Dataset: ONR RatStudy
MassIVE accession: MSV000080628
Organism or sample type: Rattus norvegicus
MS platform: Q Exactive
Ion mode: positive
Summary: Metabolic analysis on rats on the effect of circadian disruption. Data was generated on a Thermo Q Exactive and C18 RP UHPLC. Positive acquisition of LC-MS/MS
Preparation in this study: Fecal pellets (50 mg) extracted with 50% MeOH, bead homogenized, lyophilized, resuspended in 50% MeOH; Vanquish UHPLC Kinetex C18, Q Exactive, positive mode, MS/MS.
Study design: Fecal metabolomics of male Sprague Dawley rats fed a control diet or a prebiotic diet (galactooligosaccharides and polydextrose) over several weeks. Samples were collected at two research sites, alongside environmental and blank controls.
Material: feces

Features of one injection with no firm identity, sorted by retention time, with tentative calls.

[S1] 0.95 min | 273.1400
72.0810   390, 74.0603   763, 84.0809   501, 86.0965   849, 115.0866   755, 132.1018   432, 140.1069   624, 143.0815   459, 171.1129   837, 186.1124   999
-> Small ions: 115.0866 C5H11N2O+, 86.0965 C5H12N+, 84.0809 C5H10N+, 74.0603 C3H8NO+, 72.0810 C4H10N+. Commonly read as 86.0965 (leucine or isoleucine immonium), 84.0809 (lysine or pipecolate immonium), though other structures fit. No formula scored well. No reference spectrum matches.

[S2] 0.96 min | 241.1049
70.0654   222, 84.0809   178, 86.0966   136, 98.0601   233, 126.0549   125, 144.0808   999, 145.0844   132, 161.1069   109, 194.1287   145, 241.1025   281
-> Small ions: 161.1069 C10H13N2+, 144.0808 C10H10N+, 86.0966 C5H12N+, 84.0809 C5H10N+, 70.0654 C4H8N+. Commonly read as 84.0809 (lysine or pipecolate immonium), 70.0654 (proline immonium), though other structures fit. No formula scored well. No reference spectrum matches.

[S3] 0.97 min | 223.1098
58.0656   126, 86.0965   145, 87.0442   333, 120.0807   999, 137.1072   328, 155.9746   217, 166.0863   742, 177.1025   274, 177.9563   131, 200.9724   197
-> Small ions: 87.0442 C4H7O2+, 86.0965 C5H12N+, 58.0656 C3H8N+. No formula scored well. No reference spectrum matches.

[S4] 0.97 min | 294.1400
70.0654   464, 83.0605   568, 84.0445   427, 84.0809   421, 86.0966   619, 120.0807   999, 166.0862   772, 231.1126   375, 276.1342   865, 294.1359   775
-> Small ions: 86.0966 C5H12N+, 84.0809 C5H10N+, 84.0445 C4H6NO+, 83.0605 C4H7N2+, 70.0654 C4H8N+. Commonly read as 86.0966 (leucine or isoleucine immonium), 84.0809 (lysine or pipecolate immonium), 84.0445 (glutamate or glutamine fragment), though other structures fit. No formula scored well. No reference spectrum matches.

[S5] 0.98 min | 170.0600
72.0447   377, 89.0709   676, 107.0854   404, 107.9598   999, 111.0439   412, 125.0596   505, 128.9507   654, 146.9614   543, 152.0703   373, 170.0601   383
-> Composition C11H8NO+; not identified further. This ion alone may not settle the call. Much of the strong signal is not assigned to this ion.

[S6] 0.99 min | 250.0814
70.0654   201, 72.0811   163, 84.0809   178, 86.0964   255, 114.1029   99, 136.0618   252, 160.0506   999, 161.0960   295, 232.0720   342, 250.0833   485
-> Ion C11H12N3O4+, likely [M+H]+ of C11H11N3O4; structure open. A better scan would help confirm this.
Assigned peaks: 70.0654 = C4H8N+; 160.0506 = C8H6N3O+ loss of C3H6O3; 232.0720 = C11H10N3O3+ loss of H2O; 250.0833 = C11H12N3O4+ precursor

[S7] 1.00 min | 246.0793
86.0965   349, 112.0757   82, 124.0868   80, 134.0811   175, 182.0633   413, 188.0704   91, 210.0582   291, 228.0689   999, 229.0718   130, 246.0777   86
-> Tentative composition C10H16NO4S+.
Assigned peaks: 86.0965 = C5H12N+; 112.0757 = C6H10NO+; 134.0811 = C5H12NO3+; 182.0633 = C9H12NOS+ loss of CH2O2 + H2O; 210.0582 = C10H12NO2S+ loss of 2 H2O; 228.0689 = C10H14NO3S+ loss of H2O; 246.0777 = C10H16NO4S+ precursor

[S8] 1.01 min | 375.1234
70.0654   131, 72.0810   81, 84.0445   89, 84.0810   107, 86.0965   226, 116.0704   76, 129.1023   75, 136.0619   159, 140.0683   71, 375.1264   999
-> Small ions: 116.0704 C5H10NO2+, 86.0965 C5H12N+, 84.0810 C5H10N+, 84.0445 C4H6NO+, 72.0810 C4H10N+, 70.0654 C4H8N+. Commonly read as 86.0965 (leucine or isoleucine immonium), 84.0810 (lysine or pipecolate immonium), 84.0445 (glutamate or glutamine fragment), though other structures fit. No formula scored well. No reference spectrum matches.

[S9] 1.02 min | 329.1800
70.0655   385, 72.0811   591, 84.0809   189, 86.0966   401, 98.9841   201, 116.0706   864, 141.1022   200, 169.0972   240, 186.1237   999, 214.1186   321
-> Tentatively Asn-Val-Pro, CC(C)C(NC(=O)C(N)CC(N)=O)C(=O)N1CCCC1C(=O)O or a related isomer (C14H24N4O5, [M+H]+). Class: Carboxylic acids and derivatives.
Assigned peaks: 70.0655 = C4H8N+; 72.0811 = C4H10N+; 84.0809 = C5H10N+; 86.0966 = C5H12N+; 116.0706 = C5H10NO2+; 141.1022 = C7H13N2O+; 169.0972 = C8H13N2O2+; 186.1237 = C8H16N3O2+; 214.1186 = C9H16N3O3+
Ranked candidates for C14H24N4O5 [M+H]+: Asn-Val-Pro, CC(C)C(NC(=O)C(N)CC(N)=O)C(=O)N1CCCC1C(=O)O, p=0.68; none of these, p=0.32

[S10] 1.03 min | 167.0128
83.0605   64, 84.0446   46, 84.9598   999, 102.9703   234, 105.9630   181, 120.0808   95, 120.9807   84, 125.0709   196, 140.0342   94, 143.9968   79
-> Reads as inorganic or metal-containing ion.

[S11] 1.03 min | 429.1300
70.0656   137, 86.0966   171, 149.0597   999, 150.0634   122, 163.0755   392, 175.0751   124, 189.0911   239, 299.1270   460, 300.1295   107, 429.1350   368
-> Small ions: 86.0966 C5H12N+, 70.0656 C4H8N+. Commonly read as 86.0966 (leucine or isoleucine immonium), though other structures fit. Candidate ion formulas, none certain: C21H21N2O8+, score 0.17. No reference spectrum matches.

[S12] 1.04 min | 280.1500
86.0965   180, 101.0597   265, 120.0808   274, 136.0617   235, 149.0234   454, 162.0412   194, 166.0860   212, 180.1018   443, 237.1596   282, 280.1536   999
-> Small ions: 86.0965 C5H12N+. Commonly read as 86.0965 (leucine or isoleucine immonium), though other structures fit. No formula scored well. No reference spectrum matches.

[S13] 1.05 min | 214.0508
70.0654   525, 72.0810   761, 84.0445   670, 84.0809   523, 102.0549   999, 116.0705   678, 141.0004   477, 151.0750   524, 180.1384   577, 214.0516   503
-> Likely N-acetyl-dl-methionine, CSCCC(NC(C)=O)C(=O)O (C7H13NO3S, [M+Na]+). Class: Carboxylic acids and derivatives. This ion alone may not settle the call.
Assigned peaks: 70.0654 = C4H8N+; 72.0810 = C4H10N+; 84.0445 = C4H6NO+; 84.0809 = C5H10N+; 102.0549 = C4H8NO2+; 116.0705 = C5H10NO2+ loss of C2H3NaOS; 141.0004 = C6H5O2S+ loss of CH8NNaO; 214.0516 = C7H13NNaO3S+ precursor

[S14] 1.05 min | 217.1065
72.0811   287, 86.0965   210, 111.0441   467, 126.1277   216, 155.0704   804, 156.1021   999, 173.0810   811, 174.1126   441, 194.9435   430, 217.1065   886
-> Tentative composition C9H14N4NaO+.

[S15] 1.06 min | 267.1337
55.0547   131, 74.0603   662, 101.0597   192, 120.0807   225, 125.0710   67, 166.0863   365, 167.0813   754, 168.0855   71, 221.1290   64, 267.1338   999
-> Tentatively H-Thr-Phe-OH, CC(O)C(N)C(=O)NC(Cc1ccccc1)C(=O)O or a related isomer (C13H18N2O4, [M+H]+). Class: Carboxylic acids and derivatives.
Assigned peaks: 55.0547 = C4H7+; 74.0603 = C3H8NO+; 101.0597 = C5H9O2+; 120.0807 = C8H10N+; 125.0710 = C6H9N2O+; 166.0863 = C9H12NO2+; 167.0813 = C8H11N2O2+; 221.1290 = C12H17N2O2+ loss of CH2O2; 267.1338 = C13H19N2O4+ precursor
Ranked candidates for C13H18N2O4 [M+H]+: H-Thr-Phe-OH, CC(O)C(N)C(=O)NC(Cc1ccccc1)C(=O)O, p=0.65; none of these, p=0.35
